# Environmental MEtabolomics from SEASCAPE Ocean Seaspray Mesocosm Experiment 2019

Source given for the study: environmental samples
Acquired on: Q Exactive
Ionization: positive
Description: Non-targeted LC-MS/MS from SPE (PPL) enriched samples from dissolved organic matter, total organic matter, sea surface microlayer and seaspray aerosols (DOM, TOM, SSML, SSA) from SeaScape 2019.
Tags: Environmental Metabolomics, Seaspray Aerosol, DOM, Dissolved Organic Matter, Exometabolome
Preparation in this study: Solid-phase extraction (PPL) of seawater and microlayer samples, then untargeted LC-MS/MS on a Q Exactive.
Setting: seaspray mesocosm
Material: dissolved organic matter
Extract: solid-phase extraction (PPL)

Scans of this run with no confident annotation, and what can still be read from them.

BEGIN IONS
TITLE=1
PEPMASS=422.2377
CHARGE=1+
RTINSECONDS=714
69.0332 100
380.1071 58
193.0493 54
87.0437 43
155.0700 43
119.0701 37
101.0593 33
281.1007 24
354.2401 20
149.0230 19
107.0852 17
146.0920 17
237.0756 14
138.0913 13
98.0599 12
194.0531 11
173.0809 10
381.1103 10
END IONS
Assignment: Small ions: 155.0700 C8H11O3+, 146.0920 C5H12N3O2+, 138.0913 C8H12NO+, 119.0701 C5H11O3+, 107.0852 C8H11+, 101.0593 C5H9O2+, 98.0599 C5H8NO+, 87.0437 C4H7O2+, 69.0332 C4H5O+. No formula scored well. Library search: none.

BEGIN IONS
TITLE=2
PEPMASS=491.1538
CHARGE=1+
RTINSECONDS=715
193.0493 100 C10H9O4+
149.0231 96 C8H5O3+
281.1016 71 C14H17O6+
385.0913 40 C20H17O8+ loss of C4H10O3
341.0650 35 C18H13O7+ loss of C6H14O4
429.1171 28 C22H21O9+ loss of C2H6O2
227.0523 18
359.0756 15 C18H15O8+ loss of C6H12O3
473.1428 9 C24H25O10+ loss of H2O
255.0861 4 C12H15O6+
175.0389 4 C10H7O3+
129.0520 3
491.1494 3 precursor
133.0281 3
325.1246 3
END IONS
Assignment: [M+H]+ of C24H26O11; a weak lead is O=C(OCCO)c1ccc(C(=O)OCCOC(=O)c2ccc(C(=O)OCCOCCO)cc2)cc1 or something close to it. Class: Carboxylic acids and derivatives. Confidence 0.52.
Structure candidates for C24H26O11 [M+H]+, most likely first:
O=C(OCCO)c1ccc(C(=O)OCCOC(=O)c2ccc(C(=O)OCCOCCO)cc2)cc1: 24%
something else: 76%

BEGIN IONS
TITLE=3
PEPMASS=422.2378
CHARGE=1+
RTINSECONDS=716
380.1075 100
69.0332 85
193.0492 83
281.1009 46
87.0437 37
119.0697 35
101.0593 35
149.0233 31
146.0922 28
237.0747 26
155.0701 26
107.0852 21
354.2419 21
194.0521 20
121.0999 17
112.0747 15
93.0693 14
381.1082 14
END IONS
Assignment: Small ions: 155.0701 C8H11O3+, 146.0922 C5H12N3O2+, 119.0697 C5H11O3+, 107.0852 C8H11+, 101.0593 C5H9O2+, 93.0693 C7H9+, 87.0437 C4H7O2+, 69.0332 C4H5O+. No formula scored well. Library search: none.

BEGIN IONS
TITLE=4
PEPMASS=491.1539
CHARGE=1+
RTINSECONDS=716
149.0230 100 C8H5O3+
193.0491 96 C10H9O4+
281.1014 75 C14H17O6+
385.0911 41 C20H17O8+ loss of C4H10O3
341.0648 39 C18H13O7+ loss of C6H14O4
429.1169 30 C22H21O9+ loss of C2H6O2
359.0758 17 C18H15O8+ loss of C6H12O3
227.0522 16
473.1417 10 C24H25O10+ loss of H2O
255.0851 6 C12H15O6+
175.0390 4 C10H7O3+
325.1245 4
282.1039 3
386.0954 3
194.0524 3
129.0524 2
342.0686 2
133.0284 2
END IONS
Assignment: [M+H]+ of C24H26O11; a weak lead is O=C(OCCO)c1ccc(C(=O)OCCOC(=O)c2ccc(C(=O)OCCOCCO)cc2)cc1 or something close to it. Class: Carboxylic acids and derivatives. Confidence 0.52.
Structure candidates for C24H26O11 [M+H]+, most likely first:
O=C(OCCO)c1ccc(C(=O)OCCOC(=O)c2ccc(C(=O)OCCOCCO)cc2)cc1: 24%
something else: 76%

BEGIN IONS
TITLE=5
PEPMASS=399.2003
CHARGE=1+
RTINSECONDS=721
149.0229 100 C8H5O3+
207.0647 70 C11H11O4+ loss of C9H20O4
323.1480 57 C17H23O6+ loss of C3H8O2
295.1143 31
209.0779 23
189.0542 22 C11H9O3+
213.0730 18
99.0073 10 C4H3O3+
299.1105 10
59.0489 9 C3H7O+
265.1045 8
247.0949 7
157.0489 7 C7H9O4+
195.0627 6
167.0335 5 C8H7O4+
353.1724 4
164.0692 3
211.1086 3
END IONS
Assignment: C20H31O8+; most likely C20H30O8 as [M+H]+. No structure assigned. Class: Benzene and substituted derivatives. Confidence 0.88.
Structure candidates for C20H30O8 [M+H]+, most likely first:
bis[2-(2-hydroxypropoxy)propyl] benzene-1,4-dicarboxylate, CC(O)COC(C)COC(=O)c1ccc(C(=O)OCC(C)OCC(C)O)cc1: 20%
CC(O)COCC(C)OC(=O)c1ccc(C(=O)OC(C)COCC(C)O)cc1: 8%
bis[3-(3-hydroxypropoxy)propyl] benzene-1,4-dicarboxylate, O=C(OCCCOCCCO)c1ccc(C(=O)OCCCOCCCO)cc1: 6%
bis[3-(3-hydroxypropoxy)propyl] benzene-1,3-dicarboxylate, O=C(OCCCOCCCO)c1cccc(C(=O)OCCCOCCCO)c1: 5%
something else: 61%

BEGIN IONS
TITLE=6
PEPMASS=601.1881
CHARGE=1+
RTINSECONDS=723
601.1855 100 precursor
193.0499 16 C10H9O4+
121.1008 9 C9H13+
430.1039 7 C25H18O7+•
421.9433 7
277.0693 7 C14H13O6+
414.8327 7
109.0291 6 C6H5O2+
118.9225 6
312.9324 5
74.9939 5
102.0844 5
END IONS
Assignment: Best ion formula, uncertain: C28H34NaO13+. Confidence 0.74.

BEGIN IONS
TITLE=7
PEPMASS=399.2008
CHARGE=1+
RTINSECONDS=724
149.0232 100 C8H5O3+
323.1485 75 C17H23O6+ loss of C3H8O2
207.0652 60 C11H11O4+ loss of C9H20O4
189.0545 30 C11H9O3+
295.1154 15
247.0956 12
99.0074 10 C4H3O3+
209.0784 10
213.0731 10
265.1049 7
157.0496 7 C7H9O4+
299.1089 7
59.0489 5 C3H7O+
195.0633 5
353.1731 3
279.1366 3
187.1107 3
167.0335 3
END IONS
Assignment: C20H31O8+; most likely C20H30O8 as [M+H]+. No structure assigned. Class: Benzene and substituted derivatives. Confidence 0.88.
Structure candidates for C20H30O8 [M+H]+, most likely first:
bis[2-(2-hydroxypropoxy)propyl] benzene-1,4-dicarboxylate, CC(O)COC(C)COC(=O)c1ccc(C(=O)OCC(C)OCC(C)O)cc1: 20%
CC(O)COCC(C)OC(=O)c1ccc(C(=O)OC(C)COCC(C)O)cc1: 8%
bis[3-(3-hydroxypropoxy)propyl] benzene-1,4-dicarboxylate, O=C(OCCCOCCCO)c1ccc(C(=O)OCCCOCCCO)cc1: 6%
bis[3-(3-hydroxypropoxy)propyl] benzene-1,3-dicarboxylate, O=C(OCCCOCCCO)c1cccc(C(=O)OCCCOCCCO)c1: 5%
something else: 61%

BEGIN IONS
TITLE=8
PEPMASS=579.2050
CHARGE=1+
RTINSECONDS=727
281.1015 100 C14H17O6+
227.0523 77 C8H12NaO6+
385.0916 50
579.2031 41 precursor
429.1173 40
149.0233 38 C8H5O3+
193.0491 38 C10H9O4+
325.1254 33 C14H22NaO7+
463.1202 24 C20H24NaO11+ loss of C6H12O2
341.0656 19
473.1440 19 C24H25O10+ loss of C2H11NaO3
375.1407 14 C18H24NaO7+
359.0777 13 C9H20NaO13+
129.0525 9 C4H10NaO3+
255.0847 6 C12H15O6+
464.1216 5
393.1510 4 C18H26NaO8+ loss of C8H10O5
133.0274 4 C8H5O2+
END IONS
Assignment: Best ion formula, uncertain: C26H36NaO13+. This scan alone may not settle the call. Confidence 0.54.

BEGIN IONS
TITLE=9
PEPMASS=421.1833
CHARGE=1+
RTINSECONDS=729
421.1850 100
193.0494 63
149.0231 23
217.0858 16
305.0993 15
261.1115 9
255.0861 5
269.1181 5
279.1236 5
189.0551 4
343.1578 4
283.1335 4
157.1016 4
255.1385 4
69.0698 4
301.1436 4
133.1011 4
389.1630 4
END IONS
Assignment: Small ions: 133.1011 C10H13+, 69.0698 C5H9+. No formula scored well. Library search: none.

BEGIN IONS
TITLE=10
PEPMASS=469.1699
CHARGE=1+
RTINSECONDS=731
193.0491 100 C10H9O4+
149.0229 50 C8H5O3+
189.0542 34 C11H9O3+
295.1167 34 C15H19O6+ loss of C7H10O5
157.0493 28 C7H9O4+
255.0853 26 C12H15O6+
99.0072 24 C4H3O3+
469.1715 14 precursor
207.0641 11 C11H11O4+
233.0795 8 C13H13O4+
153.0153 6
311.0735 5
143.0332 5 C6H7O4+
251.0510 5
174.0671 4
135.0795 4 C9H11O+
393.1154 4
407.1351 4
END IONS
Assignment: C22H29O11+; most likely C22H28O11 as [M+H]+. No structure assigned. Confidence 0.85.

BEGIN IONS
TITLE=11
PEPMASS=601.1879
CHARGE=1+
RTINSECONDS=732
601.1862 100 precursor
513.1378 11 C26H25O11+ loss of C2H9NaO2
347.1093 9 C16H20NaO7+
277.0654 6
193.0476 5 C8H10NaO4+
269.1521 3 C18H21O2+
449.9975 3
514.1351 2
566.9903 2
84.9986 2
149.0223 2 C8H5O3+
292.0972 2
514.5298 2
156.1012 2
283.2401 2
385.3793 2
192.0744 2
60.9980 2
END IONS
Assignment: C28H34NaO13+; most likely C28H34O13 as [M+Na]+. No structure assigned. This scan alone may not settle the call. Confidence 0.90.
Structure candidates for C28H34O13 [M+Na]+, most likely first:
O=C(OCCOCCO)c1ccccc1C(=O)OCCOCCOC(=O)c1ccccc1C(=O)OCCOCCO: 15%
O=C(OCCOCCO)c1ccc(C(=O)OCCOCCOC(=O)c2ccc(C(=O)OCCOCCO)cc2)cc1 (in silico): 10%
something else: 75%

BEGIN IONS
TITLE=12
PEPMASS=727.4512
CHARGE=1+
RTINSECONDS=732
727.4510 100 precursor
709.4407 61 C41H61N2O8+ loss of H2O
710.4430 28
691.4303 19 C41H59N2O7+ loss of 2 H2O
212.1640 14 C12H22NO2+
692.4322 10
501.3327 6 C29H45N2O5+
194.1539 6 C12H20NO+
673.4150 5
END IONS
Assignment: C41H63N2O9+; most likely C41H62N2O9 as [M+H]+. No structure assigned. Confidence 0.76.

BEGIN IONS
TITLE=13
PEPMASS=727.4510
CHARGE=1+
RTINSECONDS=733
727.4512 100 precursor
709.4396 55 C41H61N2O8+ loss of H2O
710.4432 26
691.4335 20
212.1638 13 C12H22NO2+
692.4336 10
673.4169 4
501.3344 3 C34H45O3+
194.1533 3 C12H20NO+
519.3401 3 C29H47N2O6+
112.1120 2
674.4198 2
495.4461 2
248.2013 2
109.0649 2
313.2838 2
93.0160 2
513.3752 2
END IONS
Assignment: C41H63N2O9+; most likely C41H62N2O9 as [M+H]+. No structure assigned. Confidence 0.75.

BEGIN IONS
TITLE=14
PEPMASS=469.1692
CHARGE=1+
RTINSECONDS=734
193.0491 100 C10H9O4+
149.0230 59 C8H5O3+
295.1171 42 C15H19O6+ loss of C7H10O5
157.0492 42 C7H9O4+
99.0072 35 C4H3O3+
189.0541 35 C11H9O3+
255.0856 33 C12H15O6+
207.0646 15 C11H11O4+
469.1651 9 precursor
233.0794 8 C13H13O4+
407.1304 5
153.0142 5
133.0272 4
143.0327 3
59.0487 3
311.0706 3
161.0940 3
199.1114 3
END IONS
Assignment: C22H29O11+; most likely C22H28O11 as [M+H]+. No structure assigned. Confidence 0.85.

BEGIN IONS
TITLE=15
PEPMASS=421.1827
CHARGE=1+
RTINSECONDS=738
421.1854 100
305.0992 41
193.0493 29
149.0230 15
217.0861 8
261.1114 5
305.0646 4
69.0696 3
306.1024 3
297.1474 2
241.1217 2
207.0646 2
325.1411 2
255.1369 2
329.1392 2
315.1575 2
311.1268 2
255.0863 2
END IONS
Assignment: Small ions: 69.0696 C5H9+. Formula candidates: C20H30NaO8+ 0.35. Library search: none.

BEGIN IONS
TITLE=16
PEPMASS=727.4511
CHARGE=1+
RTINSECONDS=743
727.4520 100 precursor
709.4407 63 C41H61N2O8+ loss of H2O
691.4329 20
207.0647 15 C11H11O4+
212.1638 15 C12H22NO2+
710.4447 9
673.4183 9 C41H57N2O6+ loss of 3 H2O
170.1173 5 C9H16NO2+
END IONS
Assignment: C41H63N2O9+; most likely C41H62N2O9 as [M+H]+. No structure assigned. Confidence 0.74.

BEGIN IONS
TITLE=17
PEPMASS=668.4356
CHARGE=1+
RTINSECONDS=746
88.0390 100 C3H6NO2+
298.2010 70 C16H28NO4+
121.1009 44 C9H13+
280.1904 35 C16H26NO3+
155.1065 32 C9H15O2+
111.0801 31 C7H11O+
107.0853 25 C8H11+
175.1479 25 C13H19+
137.0958 22 C9H13O+
119.0852 20 C9H11+
133.1009 19 C10H13+
135.1166 18 C10H15+
211.1322 18 C12H19O3+
299.2038 17
167.1066 17 C10H15O2+
85.0645 16 C5H9O+
161.0959 15 C11H13O+
151.1115 14 C10H15O+
END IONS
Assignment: Best ion formula, uncertain: C36H62NO10+. Confidence 0.85.

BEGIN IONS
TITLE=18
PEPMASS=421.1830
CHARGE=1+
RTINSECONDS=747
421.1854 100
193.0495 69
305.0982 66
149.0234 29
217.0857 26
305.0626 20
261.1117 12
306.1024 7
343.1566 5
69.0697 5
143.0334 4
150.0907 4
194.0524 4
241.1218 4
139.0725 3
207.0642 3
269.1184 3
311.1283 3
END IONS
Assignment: Small ions: 150.0907 C9H12NO+, 143.0334 C6H7O4+, 69.0697 C5H9+. No formula scored well. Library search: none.

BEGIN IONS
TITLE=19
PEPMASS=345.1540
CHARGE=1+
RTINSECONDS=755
69.0332 100 C4H5O+
165.0543 34 C9H9O3+ loss of C7H16O5
285.1482 23
299.1638 16
123.0803 15 C8H11O+
138.1036 15
303.1586 13
327.1592 13
257.1522 12
87.0436 12 C4H7O2+
239.1418 11
207.0651 11
267.1364 9
155.0701 9 C8H11O3+ loss of C8H14O5
287.1259 9
281.1529 8
137.0955 8 C9H13O+
149.0594 8 C9H9O2+ loss of C7H16O6
END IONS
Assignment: [M+H]+ of C16H24O8; best candidate, uncertain: CC1CC(=O)OC(C)CC(=O)OC(C)CC(=O)OC(C)CC(=O)O1. Another ion of the same compound would help confirm this. Confidence 0.60.

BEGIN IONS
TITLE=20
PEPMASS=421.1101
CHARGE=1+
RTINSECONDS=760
421.1085 100 precursor
193.0493 43 C10H9O4+
149.0230 17 C8H5O3+
217.0856 10 C13H13O3+
305.0627 9 C13H14NaO7+ loss of C5H8O3
261.1108 6 C15H17O4+ loss of C3H5NaO6
297.1463 4
389.1559 3
171.1149 3
329.1360 3
199.1095 3 C12H16NaO+
69.0693 3 C5H9+
323.1483 3
174.0657 3
301.1426 3
343.1525 3
229.1208 3 C15H17O2+ loss of C3H5NaO8
273.1466 3
END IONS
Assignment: C18H22NaO10+; most likely C18H22O10 as [M+Na]+. No structure assigned. Another ion of the same compound would help confirm this. Confidence 0.86.

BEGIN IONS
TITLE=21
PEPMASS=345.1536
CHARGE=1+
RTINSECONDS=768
69.0332 100 C4H5O+
87.0436 10 C4H7O2+
155.0702 10 C8H11O3+ loss of C8H14O5
299.1630 6
267.1372 5
215.1430 5 C15H19O+ loss of CH6O7
285.1477 5
271.1049 4
173.0947 4
243.1003 3
225.1257 3
171.1159 3
211.1107 3
327.1569 3
239.1421 3
185.1316 3
257.1528 3
239.1065 3
END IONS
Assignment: [M+H]+ of C16H24O8; best candidate, uncertain: CC1CC(=O)OC(C)CC(=O)OC(C)CC(=O)OC(C)CC(=O)O1. Another ion of the same compound would help confirm this. Confidence 0.64.

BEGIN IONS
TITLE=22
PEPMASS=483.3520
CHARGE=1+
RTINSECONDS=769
59.0488 100 C3H7O+
117.0907 42 C6H13O2+
57.0334 6 C3H5O+
99.0802 4 C6H11O+
END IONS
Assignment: [M+H]+ of C24H50O9, probably PPG (8), CC(O)COC(C)COC(C)COC(C)COC(C)COC(C)COC(C)COC(C)CO. Class: Organooxygen compounds. Confidence 0.87.
Structure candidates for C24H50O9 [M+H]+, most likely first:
PPG (8), CC(O)COC(C)COC(C)COC(C)COC(C)COC(C)COC(C)COC(C)CO: 87%
something else: 13%

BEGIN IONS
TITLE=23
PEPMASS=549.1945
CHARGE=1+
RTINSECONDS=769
549.1925 100 precursor
463.1212 16
227.0522 14 C8H12NaO6+
363.1414 7 C17H24NaO7+ loss of C8H10O5
461.1430 5 C23H25O10+ loss of C2H9NaO2
170.0812 4
297.0933 3 C12H18NaO7+
123.0797 3 C8H11O+
95.0487 3 C6H7O+
475.1918 2 C23H32NaO9+ loss of C2H2O3
END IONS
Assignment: The ion is C25H34NaO12+. This scan alone may not settle the call. Confidence 0.90.

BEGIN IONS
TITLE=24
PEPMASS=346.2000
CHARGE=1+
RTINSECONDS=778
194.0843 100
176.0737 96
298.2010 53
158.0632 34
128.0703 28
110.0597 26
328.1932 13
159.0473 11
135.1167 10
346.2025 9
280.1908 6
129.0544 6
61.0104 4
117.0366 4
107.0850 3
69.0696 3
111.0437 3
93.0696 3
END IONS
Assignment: Small ions: 135.1167 C10H15+, 129.0544 C6H9O3+, 128.0703 C6H10NO2+, 110.0597 C6H8NO+. No formula scored well. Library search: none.

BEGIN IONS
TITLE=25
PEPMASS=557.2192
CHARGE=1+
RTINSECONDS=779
281.0994 100 C12H18NaO6+
367.1361 50 C16H24NaO8+ loss of C8H14O5
195.0627 46 C8H12NaO4+
299.1100 44 C12H20NaO7+
213.0732 23 C8H14NaO5+
385.1466 23 C16H26NaO9+ loss of C8H12O4
453.1729 13
282.1030 11
471.1830 10 C20H32NaO11+ loss of C4H6O2
557.2201 8 precursor
368.1394 8
300.1135 5
386.1500 4
196.0659 4
454.1771 2
472.1878 2
214.0768 2
END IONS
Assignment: [M+Na]+ of C24H38O13, probably CC(O)CC(=O)OC(C)CC(=O)OC(C)CC(=O)OC(C)CC(=O)OC(C)CC(=O)OC(C)CC(=O)O. Confidence 0.79.
Structure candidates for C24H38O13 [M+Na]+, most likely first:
CC(O)CC(=O)OC(C)CC(=O)OC(C)CC(=O)OC(C)CC(=O)OC(C)CC(=O)OC(C)CC(=O)O: 79%
something else: 21%
